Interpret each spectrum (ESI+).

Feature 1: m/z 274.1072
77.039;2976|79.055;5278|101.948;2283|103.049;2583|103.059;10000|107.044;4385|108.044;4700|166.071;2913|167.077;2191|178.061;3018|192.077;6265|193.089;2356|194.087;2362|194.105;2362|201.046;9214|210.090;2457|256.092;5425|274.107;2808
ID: Likely formula C15H15NO4 ([M+H]+, ion C15H16NO4+). Much of the strong signal is not assigned to this ion. Eluted at 5.6 min.

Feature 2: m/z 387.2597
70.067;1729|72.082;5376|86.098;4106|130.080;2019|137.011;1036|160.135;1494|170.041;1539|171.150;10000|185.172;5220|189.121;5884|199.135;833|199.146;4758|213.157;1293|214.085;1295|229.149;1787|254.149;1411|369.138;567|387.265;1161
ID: Fragments with one fitting formula: 171.150 C9H19N2O+, 72.082 C4H10N+. Eluted at 5.6 min.

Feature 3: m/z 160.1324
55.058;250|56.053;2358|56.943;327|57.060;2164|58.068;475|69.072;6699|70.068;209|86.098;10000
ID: Composition C8H18NO2+; not identified further. Much of the strong signal is not assigned to this ion. Eluted at 5.6 min.

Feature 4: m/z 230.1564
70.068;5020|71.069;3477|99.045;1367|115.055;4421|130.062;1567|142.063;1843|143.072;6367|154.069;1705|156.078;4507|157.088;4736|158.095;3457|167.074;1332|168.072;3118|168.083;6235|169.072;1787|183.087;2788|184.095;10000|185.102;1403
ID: No confident match or formula. Eluted at 5.6 min.

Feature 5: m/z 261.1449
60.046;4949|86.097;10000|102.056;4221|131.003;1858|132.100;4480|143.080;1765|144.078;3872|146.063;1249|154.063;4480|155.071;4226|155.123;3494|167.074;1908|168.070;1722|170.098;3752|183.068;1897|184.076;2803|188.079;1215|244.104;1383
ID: Tentative composition C11H21N2O5+. A better scan would help confirm this. Eluted at 5.6 min.

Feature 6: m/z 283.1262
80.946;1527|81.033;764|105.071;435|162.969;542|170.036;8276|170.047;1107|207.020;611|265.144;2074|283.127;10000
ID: Tentative composition C11H20N2NaO5+. Another ion of the same compound would help confirm this. Much of the strong signal is not assigned to this ion. Eluted at 5.6 min.

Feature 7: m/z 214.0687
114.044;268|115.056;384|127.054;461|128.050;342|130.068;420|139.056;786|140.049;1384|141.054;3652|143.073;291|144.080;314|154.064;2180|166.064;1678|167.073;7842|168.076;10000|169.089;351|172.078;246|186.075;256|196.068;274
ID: Composition C12H9N2O2+; not identified further. The selected precursor is its M+1 isotope peak. Eluted at 5.6 min.

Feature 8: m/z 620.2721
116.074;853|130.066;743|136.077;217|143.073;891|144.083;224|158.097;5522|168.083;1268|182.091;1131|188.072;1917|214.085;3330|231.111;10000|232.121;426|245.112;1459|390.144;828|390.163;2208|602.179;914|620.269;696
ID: Fragments with one fitting formula: 158.097 C11H12N+, 130.066 C9H8N+. Eluted at 5.6 min.

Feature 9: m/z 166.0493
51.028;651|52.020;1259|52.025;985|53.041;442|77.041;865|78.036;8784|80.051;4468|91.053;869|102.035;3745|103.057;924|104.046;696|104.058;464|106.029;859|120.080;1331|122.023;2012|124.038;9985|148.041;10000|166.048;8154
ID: Precursor loses C2H2O to 124.038, CH2O2 + H2O to 102.035. Fragments with one fitting formula: 102.035 C7H4N+. Eluted at 5.6 min.

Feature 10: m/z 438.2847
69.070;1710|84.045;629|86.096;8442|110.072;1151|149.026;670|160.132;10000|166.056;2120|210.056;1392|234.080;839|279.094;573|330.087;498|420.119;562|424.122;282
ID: Fragments with one fitting formula: 86.096 C5H12N+, 84.045 C4H6NO+, 69.070 C5H9+. Eluted at 5.6 min.

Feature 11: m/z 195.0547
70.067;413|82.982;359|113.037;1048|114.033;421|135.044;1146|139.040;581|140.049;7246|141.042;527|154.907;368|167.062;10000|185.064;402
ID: Composition C12H7N2O+; not identified further. Another ion of the same compound would help confirm this. Eluted at 5.6 min.

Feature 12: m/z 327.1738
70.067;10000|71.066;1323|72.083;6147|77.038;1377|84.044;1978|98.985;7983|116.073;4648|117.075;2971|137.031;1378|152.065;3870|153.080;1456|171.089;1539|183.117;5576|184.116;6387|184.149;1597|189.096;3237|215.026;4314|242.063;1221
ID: Composition C15H24N3O5+; not identified further. The selected precursor is its M+1 isotope peak. Eluted at 5.7 min.

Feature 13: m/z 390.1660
70.068;8071|73.049;1243|84.045;3650 C4H6NO+|91.056;2064|105.038;1851|116.071;10000 C5H10NO2+|119.050;1982 C8H7O+|136.078;8989|137.060;1135 C8H9O2+|153.058;1199 C11H7N+•|160.131;1226|179.066;1296 C5H11N2O5+|181.097;3423 C9H13N2O2+|247.105;8716|247.121;1523 C14H17NO3+•|250.985;1152|265.008;1183|357.073;3662
ID: Tentatively O=C1CCC(C(=O)NC(Cc2ccc(O)cc2)C(=O)N2CCCC2C(=O)O)N1 or a related isomer (C19H23N3O6, [M+H]+). Eluted at 5.7 min.
Chance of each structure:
- O=C1CCC(C(=O)NC(Cc2ccc(O)cc2)C(=O)N2CCCC2C(=O)O)N1 as [M+H]+: 37%
- Glu-Tyr-Pro, NC(CCC(=O)O)C(=O)NC(Cc1ccc(O)cc1)C(=O)N1CCCC1C(=O)O as [M+H-H2O]+: 22%
- something else: 41%

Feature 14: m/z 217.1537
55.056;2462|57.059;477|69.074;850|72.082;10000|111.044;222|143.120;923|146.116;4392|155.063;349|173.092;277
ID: Tentative composition C10H21N2O3+. This spectrum alone may not be enough to confirm it. Eluted at 5.7 min.

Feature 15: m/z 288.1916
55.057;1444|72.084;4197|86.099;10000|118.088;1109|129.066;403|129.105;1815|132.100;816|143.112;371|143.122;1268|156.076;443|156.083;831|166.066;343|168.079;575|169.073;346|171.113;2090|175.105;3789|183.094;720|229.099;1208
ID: Composition C13H26N3O4+; not identified further. A better scan would help confirm this. Much of the strong signal is not assigned to this ion. Eluted at 5.7 min.

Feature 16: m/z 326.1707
55.057;621|70.066;7642 C4H8N+|72.081;2664 C4H10N+|84.044;3091 C4H6NO+|110.055;358|116.070;10000 C5H10NO2+|138.091;2003 C8H12NO+|155.121;734|155.976;421|169.084;1022|182.994;608|183.113;6899 C9H15N2O2+|183.152;494|223.055;419|241.063;2172|266.011;550|285.054;1517|290.110;765
ID: Likely formula C15H23N3O5 ([M+H]+, ion C15H24N3O5+). Eluted at 5.7 min.
Chance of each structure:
- CC(C)C(NC(=O)C1CCC(=O)N1)C(=O)N1CCCC1C(=O)O as [M+H]+ (in silico): 17%
- Glu-Val-Pro, CC(C)C(NC(=O)C(N)CCC(=O)O)C(=O)N1CCCC1C(=O)O as [M+H-H2O]+: 8%
- something else: 75%

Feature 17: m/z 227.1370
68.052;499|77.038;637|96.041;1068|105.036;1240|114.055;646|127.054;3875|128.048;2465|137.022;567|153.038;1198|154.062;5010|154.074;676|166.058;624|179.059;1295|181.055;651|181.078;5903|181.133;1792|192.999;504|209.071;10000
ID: Tentative composition C11H19N2O3+. This spectrum alone may not be enough to confirm it. Much of the strong signal is not assigned to this ion. Eluted at 5.7 min.

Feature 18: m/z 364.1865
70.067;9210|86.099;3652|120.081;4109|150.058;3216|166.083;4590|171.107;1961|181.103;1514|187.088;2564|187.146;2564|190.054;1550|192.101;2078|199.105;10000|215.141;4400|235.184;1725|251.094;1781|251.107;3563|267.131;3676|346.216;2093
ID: Fragments with one fitting formula: 120.081 C8H10N+. Eluted at 5.7 min.

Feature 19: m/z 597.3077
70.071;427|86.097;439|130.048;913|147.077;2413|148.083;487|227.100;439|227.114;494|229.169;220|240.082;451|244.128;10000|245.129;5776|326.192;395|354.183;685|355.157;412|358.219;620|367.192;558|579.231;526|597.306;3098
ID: Likely formula C26H41N7O9 ([M+H]+, ion C26H42N7O9+). The selected precursor is its M+1 isotope peak. Eluted at 5.7 min.

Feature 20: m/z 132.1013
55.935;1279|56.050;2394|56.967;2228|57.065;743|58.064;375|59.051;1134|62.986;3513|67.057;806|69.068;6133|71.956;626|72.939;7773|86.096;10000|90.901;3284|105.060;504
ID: Tentatively Isoleucine, CCC(C)C(N)C(=O)O or a related isomer (C6H13NO2, [M+H]+). Much of the strong signal is not assigned to this ion. Eluted at 5.7 min.

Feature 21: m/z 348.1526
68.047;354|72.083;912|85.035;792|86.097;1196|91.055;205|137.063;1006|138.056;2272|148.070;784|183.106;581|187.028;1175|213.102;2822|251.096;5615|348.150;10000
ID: Fragments with one fitting formula: 138.056 C7H8NO2+, 86.097 C5H12N+. Eluted at 5.7 min.

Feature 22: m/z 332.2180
55.057;434|56.053;461|72.083;1594|74.061;840 C3H8NO+|84.046;340|86.099;368|101.072;896 C4H9N2O+|110.099;249|128.106;1624 C7H14NO+|129.105;797|132.101;210|155.113;259|173.128;10000 C8H17N2O2+|197.130;402 C10H17N2O2+|201.125;1299 C9H17N2O3+|231.171;350|243.142;223
ID: Likely formula C15H29N3O5 ([M+H]+, ion C15H30N3O5+). Eluted at 5.8 min.
Chance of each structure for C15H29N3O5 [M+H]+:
- Thr-Val-Leu, CC(C)CC(NC(=O)C(NC(=O)C(N)C(C)O)C(C)C)C(=O)O: 21%
- Thr-Val-Ile, CCC(C)C(NC(=O)C(NC(=O)C(N)C(C)O)C(C)C)C(=O)O: 9%
- something else: 70%

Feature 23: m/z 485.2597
84.046;1324 C4H6NO+|86.097;1888 C5H12N+|129.065;1436 C5H9N2O2+|132.102;1562 C6H14NO2+|169.131;262|197.128;10000 C10H17N2O2+|225.122;833 C11H17N2O3+|243.133;8989 C11H19N2O4+|485.264;223 C22H37N4O8+ (precursor)
ID: Tentative composition C22H37N4O8+. Likely class: Carboxylic acids and derivatives. Eluted at 5.8 min.

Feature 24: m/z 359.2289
69.070;1637 C5H9+|84.045;2167 C4H6NO+|86.098;10000 C5H12N+|116.072;1698|131.118;4399 C6H15N2O+|145.030;4150 C9H5O2+|157.082;2961|177.057;4968 C13H7N+•|182.125;3191|183.112;2266 C9H15N2O2+|208.095;3125 C6H14N3O5+|225.117;2365|228.134;8628 C10H18N3O3+|229.123;5352|230.098;3435|242.151;6577 C11H20N3O3+|246.147;4019|267.087;4185
ID: Tentative composition C16H31N4O5+. Another ion of the same compound would help confirm this. Eluted at 5.8 min.

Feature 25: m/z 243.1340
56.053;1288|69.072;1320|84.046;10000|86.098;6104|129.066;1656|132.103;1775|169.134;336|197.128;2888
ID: Precursor loses CH2O2 to 197.128. Fragments with one fitting formula: 132.103 C6H14NO2+, 84.046 C4H6NO+. Eluted at 5.8 min.

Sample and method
Source given for the study: vinegar
Instrument: Agilent 5977B,  TripleTOF5600
Run details: material: commercial vinegar
Data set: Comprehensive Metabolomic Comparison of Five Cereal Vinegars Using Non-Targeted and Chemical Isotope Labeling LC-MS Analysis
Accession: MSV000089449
